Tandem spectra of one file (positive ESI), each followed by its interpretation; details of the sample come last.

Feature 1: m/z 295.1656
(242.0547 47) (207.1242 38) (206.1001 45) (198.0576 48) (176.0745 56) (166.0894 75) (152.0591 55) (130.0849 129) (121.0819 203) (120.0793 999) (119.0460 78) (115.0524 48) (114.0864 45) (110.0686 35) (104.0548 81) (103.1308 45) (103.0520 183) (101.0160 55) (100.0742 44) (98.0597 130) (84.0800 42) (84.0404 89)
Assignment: Ion C15H23N2O4+, likely [M+H]+ of C15H22N2O4; structure open. Likely class: Carboxylic acids and derivatives. Observed at 0.5 min.
Chance of each structure for C15H22N2O4 [M+H]+: CC(C)C(NC(=O)C(O)C(N)Cc1ccccc1)C(=O)O 0.25; CCCC(NC(=O)C(O)C(N)Cc1ccccc1)C(=O)O 0.07; none of these 0.68
Assigned peaks: 130.0849 C6H12NO2+; 119.0460 C3H7N2O3+; 98.0597 C5H8NO+; 84.0800 C5H10N+

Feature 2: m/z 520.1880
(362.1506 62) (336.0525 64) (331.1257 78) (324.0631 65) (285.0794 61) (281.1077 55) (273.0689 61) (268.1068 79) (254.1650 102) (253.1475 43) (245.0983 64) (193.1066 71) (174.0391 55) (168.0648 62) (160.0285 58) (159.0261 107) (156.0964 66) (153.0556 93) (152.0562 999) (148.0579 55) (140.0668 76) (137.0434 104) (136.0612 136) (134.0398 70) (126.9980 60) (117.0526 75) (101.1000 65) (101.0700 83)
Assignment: Fragments with one fitting formula: 101.0700 C4H9N2O+. Tentative formulas, best first: C19H30N5O12+ (score 0.15, explains 88%). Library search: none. Observed at 0.6 min.

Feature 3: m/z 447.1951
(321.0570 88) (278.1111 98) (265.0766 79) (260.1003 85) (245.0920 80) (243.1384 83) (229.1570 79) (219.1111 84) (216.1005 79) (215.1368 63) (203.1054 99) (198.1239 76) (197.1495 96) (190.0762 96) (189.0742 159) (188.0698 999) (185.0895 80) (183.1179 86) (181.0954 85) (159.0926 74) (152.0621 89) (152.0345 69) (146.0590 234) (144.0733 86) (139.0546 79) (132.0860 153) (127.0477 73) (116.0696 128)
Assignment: Fragments with one fitting formula: 116.0696 C5H10NO2+. No confident formula. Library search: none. Observed at 0.8 min.

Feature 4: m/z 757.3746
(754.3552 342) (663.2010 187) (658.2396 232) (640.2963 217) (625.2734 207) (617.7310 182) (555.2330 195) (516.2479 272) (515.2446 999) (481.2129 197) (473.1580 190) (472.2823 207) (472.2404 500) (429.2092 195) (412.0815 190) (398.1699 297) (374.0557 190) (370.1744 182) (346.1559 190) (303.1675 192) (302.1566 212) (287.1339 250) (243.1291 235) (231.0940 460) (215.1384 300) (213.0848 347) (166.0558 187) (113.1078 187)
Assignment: Fragments with one fitting formula: 113.1078 C6H13N2+. Tentative formulas, best first: C32H53N8O13+ (score 0.15, explains 95%). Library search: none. Observed at 2.9 min.

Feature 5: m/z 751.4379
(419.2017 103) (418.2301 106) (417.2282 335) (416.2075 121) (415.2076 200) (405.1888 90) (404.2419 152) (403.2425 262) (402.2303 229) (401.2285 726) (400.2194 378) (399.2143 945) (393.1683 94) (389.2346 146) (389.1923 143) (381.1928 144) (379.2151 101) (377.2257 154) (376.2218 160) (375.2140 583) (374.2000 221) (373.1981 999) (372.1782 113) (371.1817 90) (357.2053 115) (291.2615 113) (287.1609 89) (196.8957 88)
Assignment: Ion formula probably C42H64NaO10+. Observed at 5.1 min.
Assigned peaks: 419.2017 C21H32NaO7+; 415.2076 C22H32NaO6+; 389.2346 C23H33O5+; 381.1928 C20H29O7+; 287.1609 C16H24NaO3+

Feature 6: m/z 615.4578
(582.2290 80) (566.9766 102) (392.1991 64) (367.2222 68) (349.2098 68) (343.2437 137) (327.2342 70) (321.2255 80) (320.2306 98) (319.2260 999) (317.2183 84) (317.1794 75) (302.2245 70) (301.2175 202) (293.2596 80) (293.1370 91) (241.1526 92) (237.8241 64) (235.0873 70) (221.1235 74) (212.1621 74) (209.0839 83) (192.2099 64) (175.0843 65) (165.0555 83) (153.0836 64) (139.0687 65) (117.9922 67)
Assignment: Ion formula probably C36H64NaO6+. The call may need more than this one scan. Observed at 6.3 min.
Assigned peaks: 343.2437 C17H36NaO5+; 327.2342 C22H31O2+; 321.2255 C16H33O6+; 301.2175 C20H29O2+; 165.0555 C9H9O3+

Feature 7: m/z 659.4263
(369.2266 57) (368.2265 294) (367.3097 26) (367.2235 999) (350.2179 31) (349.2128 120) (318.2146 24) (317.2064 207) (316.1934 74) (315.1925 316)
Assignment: Ion formula probably C40H60NaO6+. A better scan would help confirm this. Observed at 6.5 min.
Assigned peaks: 367.2235 C22H32NaO3+; 349.2128 C22H30NaO2+; 317.2064 C18H30NaO3+; 315.1925 C18H28NaO3+

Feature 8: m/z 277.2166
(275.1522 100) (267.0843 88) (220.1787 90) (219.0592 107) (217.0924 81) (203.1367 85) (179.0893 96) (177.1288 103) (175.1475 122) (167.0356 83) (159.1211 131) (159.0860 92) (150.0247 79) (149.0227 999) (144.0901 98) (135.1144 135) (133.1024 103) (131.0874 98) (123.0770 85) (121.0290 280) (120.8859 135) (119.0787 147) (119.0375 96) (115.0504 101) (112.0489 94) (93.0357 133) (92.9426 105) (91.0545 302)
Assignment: Ion formula probably C18H29O2+. Some main peaks are unassigned, so the spectrum may be mixed. Observed at 6.6 min.

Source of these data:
Sample origin: Porites
MS platform: maXis
Study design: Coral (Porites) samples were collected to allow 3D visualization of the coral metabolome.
This injection: material: coral tissue
Study: 3D Coral Metabolomics
Tags: coral
MassIVE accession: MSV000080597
